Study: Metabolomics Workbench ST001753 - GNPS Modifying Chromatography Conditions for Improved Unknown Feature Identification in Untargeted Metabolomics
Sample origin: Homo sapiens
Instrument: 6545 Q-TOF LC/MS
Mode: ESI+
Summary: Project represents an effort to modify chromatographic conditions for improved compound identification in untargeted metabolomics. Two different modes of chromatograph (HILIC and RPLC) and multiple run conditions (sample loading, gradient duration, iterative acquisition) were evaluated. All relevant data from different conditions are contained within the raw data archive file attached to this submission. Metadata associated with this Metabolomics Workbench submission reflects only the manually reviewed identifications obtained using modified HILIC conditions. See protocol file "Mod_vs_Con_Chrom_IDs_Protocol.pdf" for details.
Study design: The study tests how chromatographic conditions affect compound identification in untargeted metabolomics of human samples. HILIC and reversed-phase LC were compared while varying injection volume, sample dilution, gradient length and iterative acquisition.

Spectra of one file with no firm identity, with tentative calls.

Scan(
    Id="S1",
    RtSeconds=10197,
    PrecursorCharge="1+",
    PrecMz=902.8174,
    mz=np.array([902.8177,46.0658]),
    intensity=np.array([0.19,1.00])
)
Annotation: Ion formula probably C57H108NO6+. Estimated probability 0.83.

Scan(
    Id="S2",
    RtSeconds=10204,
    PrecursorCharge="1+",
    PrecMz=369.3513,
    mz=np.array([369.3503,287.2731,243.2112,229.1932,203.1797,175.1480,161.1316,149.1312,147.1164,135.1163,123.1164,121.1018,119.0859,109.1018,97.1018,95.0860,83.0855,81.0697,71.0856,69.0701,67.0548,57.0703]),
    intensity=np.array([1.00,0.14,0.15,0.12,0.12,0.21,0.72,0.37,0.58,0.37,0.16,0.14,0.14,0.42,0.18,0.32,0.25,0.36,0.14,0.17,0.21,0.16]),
    annotation=["C27H45+ precursor","C21H35+","C18H27+","","C15H23+","C13H19+","C12H17+","C11H17+","C11H15+","C10H15+","C9H15+","C9H13+","C9H11+","C8H13+","C7H13+","C7H11+","C6H11+","C6H9+","C5H11+","C5H9+","C5H7+","C4H9+"]
)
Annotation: Tentatively 5-beta-cholestan-3-beta,6-beta-diol, CC(C)CCCC(C)C1CCC2C3CC(O)C4CC(O)CCC4(C)C3CCC12C or a related isomer (C27H48O2, [M+H-2H2O]+). Likely class: Steroids and steroid derivatives. Estimated probability 0.67.
Possible structures (probability): Cholesterol, CC(C)CCCC(C)C1CCC2C3CC=C4CC(O)CCC4(C)C3CCC12C as [M+H-H2O]+, p=0.30; 5-beta-cholestan-3-beta,6-beta-diol, CC(C)CCCC(C)C1CCC2C3CC(O)C4CC(O)CCC4(C)C3CCC12C as [M+H-2H2O]+, p=0.05; something else, p=0.65

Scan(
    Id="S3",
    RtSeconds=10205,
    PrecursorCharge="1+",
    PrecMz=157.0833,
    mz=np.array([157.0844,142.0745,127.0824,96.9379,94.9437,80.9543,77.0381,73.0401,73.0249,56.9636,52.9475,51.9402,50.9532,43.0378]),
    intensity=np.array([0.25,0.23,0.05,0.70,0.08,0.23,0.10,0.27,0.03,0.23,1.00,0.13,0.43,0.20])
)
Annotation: Reads as inorganic or metal-containing ion. This scan alone may not settle the call. Estimated probability 0.78.

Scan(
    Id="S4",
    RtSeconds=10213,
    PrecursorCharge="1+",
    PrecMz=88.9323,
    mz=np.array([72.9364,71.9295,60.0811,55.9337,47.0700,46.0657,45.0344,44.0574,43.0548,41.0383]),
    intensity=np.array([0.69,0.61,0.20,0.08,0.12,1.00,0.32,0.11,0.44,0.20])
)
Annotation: Probably not a sample metabolite as such: iron adduct ion, FeHO2+. Estimated probability 0.97.

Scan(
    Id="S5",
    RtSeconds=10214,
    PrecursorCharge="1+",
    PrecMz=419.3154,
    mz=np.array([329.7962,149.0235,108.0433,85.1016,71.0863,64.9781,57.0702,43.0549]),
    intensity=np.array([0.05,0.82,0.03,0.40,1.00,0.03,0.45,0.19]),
    annotation=["","C8H5O3+","","C6H13+","C5H11+","","C4H9+","C3H7+"]
)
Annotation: Ion formula probably C26H43O4+. The call may need more than this one scan. Estimated probability 0.73.

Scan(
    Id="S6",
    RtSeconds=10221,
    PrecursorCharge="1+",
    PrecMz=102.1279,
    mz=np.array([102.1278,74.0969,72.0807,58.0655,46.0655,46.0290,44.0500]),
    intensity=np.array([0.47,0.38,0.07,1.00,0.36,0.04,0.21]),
    annotation=["C6H16N+ precursor","C4H12N+","C4H10N+","C3H8N+","C2H8N+","","C2H6N+"]
)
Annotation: [M+H]+ of C6H15N, probably Triethylamine, CCN(CC)CC. Likely class: Organonitrogen compounds. Estimated probability 0.80.
Possible structures for C6H15N [M+H]+ (probability): Triethylamine, CCN(CC)CC, p=0.80; something else, p=0.20

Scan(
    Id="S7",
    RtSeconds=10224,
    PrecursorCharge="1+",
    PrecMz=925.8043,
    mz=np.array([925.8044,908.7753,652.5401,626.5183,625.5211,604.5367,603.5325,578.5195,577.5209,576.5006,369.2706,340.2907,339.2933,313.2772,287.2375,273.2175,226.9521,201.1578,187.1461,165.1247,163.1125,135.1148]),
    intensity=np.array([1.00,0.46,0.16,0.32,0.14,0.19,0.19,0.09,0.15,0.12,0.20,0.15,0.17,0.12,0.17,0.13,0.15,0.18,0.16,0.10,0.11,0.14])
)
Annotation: Neutral losses: NH3 to 908.7753.

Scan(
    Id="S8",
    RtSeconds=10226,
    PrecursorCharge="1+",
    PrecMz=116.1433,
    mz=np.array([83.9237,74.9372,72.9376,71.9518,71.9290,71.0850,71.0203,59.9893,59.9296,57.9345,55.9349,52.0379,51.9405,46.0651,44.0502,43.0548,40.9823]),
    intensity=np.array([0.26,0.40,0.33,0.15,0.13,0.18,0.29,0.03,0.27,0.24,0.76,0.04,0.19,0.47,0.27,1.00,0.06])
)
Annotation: Ion C7H18N+, likely [M+H]+ of C7H17N; structure open. Much of the strong signal is not assigned to this ion.
